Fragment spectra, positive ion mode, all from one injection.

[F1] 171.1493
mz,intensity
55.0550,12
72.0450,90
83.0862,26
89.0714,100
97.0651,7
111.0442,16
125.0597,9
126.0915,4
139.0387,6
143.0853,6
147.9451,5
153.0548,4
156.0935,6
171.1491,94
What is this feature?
[M+H]+ of C9H18N2O; best candidate, uncertain: 3-Cyclohexyl-1,1-dimethylurea, CN(C)C(=O)NC1CCCCC1. Confidence 0.55. Retention time: 136 s.
Peak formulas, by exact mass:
  m/z 55.0550 C4H7+ (C5H12N2O lost)
  m/z 72.0450 C3H6NO+ (C6H13N lost)
  m/z 83.0862 C6H11+ (C3H8N2O lost)
  m/z 89.0714 C3H9N2O+ (C6H10 lost)
  m/z 97.0651 C6H9O+ (C3H10N2 lost)
  m/z 126.0915 C7H12NO+ (C2H7N lost)
  m/z 171.1491 C9H19N2O+ (precursor)
Possible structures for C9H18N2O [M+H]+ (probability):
  3-Cyclohexyl-1,1-dimethylurea, CN(C)C(=O)NC1CCCCC1: 0.55
  none of these: 0.45

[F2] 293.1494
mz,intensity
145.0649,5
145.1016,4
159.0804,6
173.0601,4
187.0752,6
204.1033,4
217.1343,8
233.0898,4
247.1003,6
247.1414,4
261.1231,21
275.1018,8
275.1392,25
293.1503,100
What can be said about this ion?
Ion C15H21N2O4+, likely [M+H]+ of C15H20N2O4; structure open. Confidence 0.78. Retention time: 149 s.
Peak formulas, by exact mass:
  m/z 145.0649 C10H9O+ (C5H12N2O3 lost)
  m/z 145.1016 C11H13+ (C4H8N2O4 lost)
  m/z 159.0804 C11H11O+ (C4H10N2O3 lost)
  m/z 173.0601 C11H9O2+ (C4H12N2O2 lost)
  m/z 187.0752 C12H11O2+ (C3H10N2O2 lost)
  m/z 204.1033 C12H14NO2+ (C3H7NO2 lost)
  m/z 217.1343 C13H17N2O+ (C2H4O3 lost)
  m/z 275.1392 C15H19N2O3+ (H2O lost)
  m/z 293.1503 C15H21N2O4+ (precursor)

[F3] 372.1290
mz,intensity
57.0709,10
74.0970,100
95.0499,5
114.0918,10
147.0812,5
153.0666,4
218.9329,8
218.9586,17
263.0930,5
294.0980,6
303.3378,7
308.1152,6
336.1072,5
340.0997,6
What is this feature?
Ion formula C16H22NO9+; adduct and structure open. This scan alone may not settle the call. Confidence 0.93. Retention time: 146 s.
Peak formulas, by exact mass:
  m/z 57.0709 C4H9+
  m/z 74.0970 C4H12N+
  m/z 95.0499 C6H7O+
  m/z 114.0918 C6H12NO+
  m/z 147.0812 C10H11O+
  m/z 263.0930 C14H15O5+ (C2H7NO4 lost)
  m/z 294.0980 C14H16NO6+ (C2H6O3 lost)

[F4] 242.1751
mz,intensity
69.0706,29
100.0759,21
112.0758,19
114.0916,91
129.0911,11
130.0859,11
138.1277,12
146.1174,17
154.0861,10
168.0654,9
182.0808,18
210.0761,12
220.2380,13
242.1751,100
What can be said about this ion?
Ion C13H24NO3+, likely [M+H]+ of C13H23NO3; structure open. Confidence 0.75. Retention time: 137 s.
Peak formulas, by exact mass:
  m/z 69.0706 C5H9+ (C8H15NO3 lost)
  m/z 100.0759 C5H10NO+ (C8H14O2 lost)
  m/z 112.0758 C6H10NO+ (C7H14O2 lost)
  m/z 114.0916 C6H12NO+ (C7H12O2 lost)
  m/z 129.0911 C7H13O2+ (C6H11NO lost)
  m/z 130.0859 C6H12NO2+ (C7H12O lost)
  m/z 138.1277 C9H16N+ (C4H8O3 lost)
  m/z 146.1174 C7H16NO2+ (C6H8O lost)
  m/z 154.0861 C8H12NO2+ (C5H12O lost)
  m/z 242.1751 C13H24NO3+ (precursor)

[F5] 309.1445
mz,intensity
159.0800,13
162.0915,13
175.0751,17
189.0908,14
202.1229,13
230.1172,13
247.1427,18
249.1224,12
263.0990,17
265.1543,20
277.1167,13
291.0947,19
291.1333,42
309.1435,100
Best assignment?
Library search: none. No confident formula. Losses from the precursor: CO2 to 265.1543. Fragments with one fitting formula: 162.0915 C10H12NO+. Retention time: 140 s.

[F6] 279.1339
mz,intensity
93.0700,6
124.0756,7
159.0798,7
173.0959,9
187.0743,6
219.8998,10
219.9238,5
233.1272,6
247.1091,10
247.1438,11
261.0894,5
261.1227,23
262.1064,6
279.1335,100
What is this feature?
Ion formula probably C14H19N2O4+. This scan alone may not settle the call. Retention time: 145 s.

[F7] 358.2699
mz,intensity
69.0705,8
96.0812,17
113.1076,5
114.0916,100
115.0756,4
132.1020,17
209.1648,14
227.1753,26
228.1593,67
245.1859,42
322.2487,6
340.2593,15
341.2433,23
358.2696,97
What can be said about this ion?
Likely 6-[6-(6-aminohexanoylamino)hexanoylamino]hexanoic acid, NCCCCCC(=O)NCCCCCC(=O)NCCCCCC(=O)O (C18H35N3O4, [M+H]+). Confidence 0.71. Retention time: 138 s.
Peak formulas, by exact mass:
  m/z 69.0705 C5H9+
  m/z 96.0812 C6H10N+
  m/z 113.1076 C6H13N2+
  m/z 114.0916 C6H12NO+
  m/z 132.1020 C6H14NO2+
  m/z 209.1648 C12H21N2O+ (C6H15NO3 lost)
  m/z 227.1753 C12H23N2O2+ (C6H13NO2 lost)
  m/z 228.1593 C12H22NO3+ (C6H14N2O lost)
  m/z 245.1859 C12H25N2O3+ (C6H11NO lost)
  m/z 358.2696 C18H36N3O4+ (precursor)
Possible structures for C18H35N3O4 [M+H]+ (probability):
  6-[6-(6-aminohexanoylamino)hexanoylamino]hexanoic acid, NCCCCCC(=O)NCCCCCC(=O)NCCCCCC(=O)O: 0.71
  none of these: 0.29

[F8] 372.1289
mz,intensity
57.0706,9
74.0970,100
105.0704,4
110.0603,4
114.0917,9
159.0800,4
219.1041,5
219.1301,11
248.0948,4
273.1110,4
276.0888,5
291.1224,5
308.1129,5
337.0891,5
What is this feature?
Ion formula C16H22NO9+; adduct and structure open. This scan alone may not settle the call. Confidence 0.92. Retention time: 160 s.
Peak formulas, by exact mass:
  m/z 57.0706 C4H9+
  m/z 105.0704 C8H9+
  m/z 159.0800 C11H11O+
  m/z 308.1129 C15H18NO6+ (CH2O2 + H2O lost)

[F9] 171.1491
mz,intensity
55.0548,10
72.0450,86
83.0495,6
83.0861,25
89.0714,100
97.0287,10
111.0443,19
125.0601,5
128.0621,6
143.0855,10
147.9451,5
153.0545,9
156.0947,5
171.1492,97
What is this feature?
[M+H]+ of C9H18N2O; best candidate, uncertain: 3-Cyclohexyl-1,1-dimethylurea, CN(C)C(=O)NC1CCCCC1. Confidence 0.51. Retention time: 149 s.
Peak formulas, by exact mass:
  m/z 55.0548 C4H7+ (C5H12N2O lost)
  m/z 72.0450 C3H6NO+ (C6H13N lost)
  m/z 83.0495 C5H7O+ (C4H12N2 lost)
  m/z 83.0861 C6H11+ (C3H8N2O lost)
  m/z 89.0714 C3H9N2O+ (C6H10 lost)
  m/z 171.1492 C9H19N2O+ (precursor)
Possible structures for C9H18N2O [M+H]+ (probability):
  3-Cyclohexyl-1,1-dimethylurea, CN(C)C(=O)NC1CCCCC1: 0.51
  none of these: 0.49

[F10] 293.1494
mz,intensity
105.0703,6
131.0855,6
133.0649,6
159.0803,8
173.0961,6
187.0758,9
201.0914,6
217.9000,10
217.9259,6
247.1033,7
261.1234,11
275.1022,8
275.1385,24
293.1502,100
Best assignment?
Ion C15H21N2O4+, likely [M+H]+ of C15H20N2O4; structure open. Confidence 0.79. Retention time: 139 s.
Peak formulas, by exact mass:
  m/z 105.0703 C8H9+ (C7H12N2O4 lost)
  m/z 131.0855 C10H11+ (C5H10N2O4 lost)
  m/z 133.0649 C9H9O+ (C6H12N2O3 lost)
  m/z 159.0803 C11H11O+ (C4H10N2O3 lost)
  m/z 173.0961 C12H13O+ (C3H8N2O3 lost)
  m/z 187.0758 C12H11O2+ (C3H10N2O2 lost)
  m/z 201.0914 C13H13O2+ (C2H8N2O2 lost)
  m/z 261.1234 C14H17N2O3+ (CH4O lost)
  m/z 293.1502 C15H21N2O4+ (precursor)

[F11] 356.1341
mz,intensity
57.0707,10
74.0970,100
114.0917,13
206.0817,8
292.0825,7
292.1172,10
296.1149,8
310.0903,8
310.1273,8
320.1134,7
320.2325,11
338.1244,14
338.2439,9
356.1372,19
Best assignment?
Ion C16H22NO8+, likely [M+H]+ of C16H21NO8; structure open. This scan alone may not settle the call. Confidence 0.72. Retention time: 146 s.
Peak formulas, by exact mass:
  m/z 57.0707 C4H9+
  m/z 74.0970 C4H12N+
  m/z 114.0917 C6H12NO+
  m/z 206.0817 C11H12NO3+ (C5H10O5 lost)
  m/z 292.0825 C14H14NO6+ (C2H8O2 lost)
  m/z 320.1134 C16H18NO6+ (2 H2O lost)
  m/z 338.1244 C16H20NO7+ (H2O lost)
  m/z 356.1372 C16H22NO8+ (precursor)

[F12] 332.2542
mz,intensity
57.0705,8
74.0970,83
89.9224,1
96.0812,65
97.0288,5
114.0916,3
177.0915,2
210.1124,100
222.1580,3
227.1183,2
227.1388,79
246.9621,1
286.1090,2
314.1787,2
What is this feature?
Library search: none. No confident formula. Fragments with one fitting formula: 97.0288 C5H5O2+, 96.0812 C6H10N+, 74.0970 C4H12N+. Retention time: 149 s.

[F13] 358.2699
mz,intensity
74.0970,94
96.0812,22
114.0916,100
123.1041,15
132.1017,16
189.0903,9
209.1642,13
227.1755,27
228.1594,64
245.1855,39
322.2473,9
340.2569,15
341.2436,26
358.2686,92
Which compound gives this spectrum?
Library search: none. No confident formula. Losses from the precursor: NH3 to 341.2436. Fragments with one fitting formula: 114.0916 C6H12NO+, 96.0812 C6H10N+, 74.0970 C4H12N+. Retention time: 144 s.

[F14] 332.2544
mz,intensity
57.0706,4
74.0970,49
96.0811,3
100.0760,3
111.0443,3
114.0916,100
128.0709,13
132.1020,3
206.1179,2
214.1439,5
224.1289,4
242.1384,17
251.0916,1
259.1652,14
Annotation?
Ion formula probably C16H34N3O4+. Confidence 0.61. Retention time: 141 s.
Peak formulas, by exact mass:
  m/z 74.0970 C4H12N+
  m/z 114.0916 C6H12NO+
  m/z 128.0709 C6H10NO2+
  m/z 214.1439 C11H20NO3+ (C5H14N2O lost)
  m/z 259.1652 C12H23N2O4+ (C4H11N lost)

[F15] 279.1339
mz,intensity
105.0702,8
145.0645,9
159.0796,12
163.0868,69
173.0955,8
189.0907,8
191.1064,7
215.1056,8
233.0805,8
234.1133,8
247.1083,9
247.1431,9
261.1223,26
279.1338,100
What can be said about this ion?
Ion formula probably C14H19N2O4+. Confidence 0.76. Retention time: 137 s.
Peak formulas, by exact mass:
  m/z 105.0702 C8H9+ (C6H10N2O4 lost)
  m/z 145.0645 C10H9O+ (C4H10N2O3 lost)
  m/z 163.0868 C9H11N2O+ (C5H8O3 lost)
  m/z 189.0907 C12H13O2+ (C2H6N2O2 lost)
  m/z 191.1064 C12H15O2+ (C2H4N2O2 lost)
  m/z 234.1133 C13H16NO3+ (CH3NO lost)
  m/z 247.1083 C13H15N2O3+ (CH4O lost)
  m/z 279.1338 C14H19N2O4+ (precursor)

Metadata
Source given for the study: environmental samples
MS platform: Q Exactive
Sample metadata: method: LC-MS/MS positive mode, Q Exactive; setting: CTD cast seawater; material: seawater dissolved organic matter (PPL extract)
Study: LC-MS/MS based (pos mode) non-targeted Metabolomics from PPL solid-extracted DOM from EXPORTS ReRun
Tags: dom, EXPORTS, Marine Metabolomics
MassIVE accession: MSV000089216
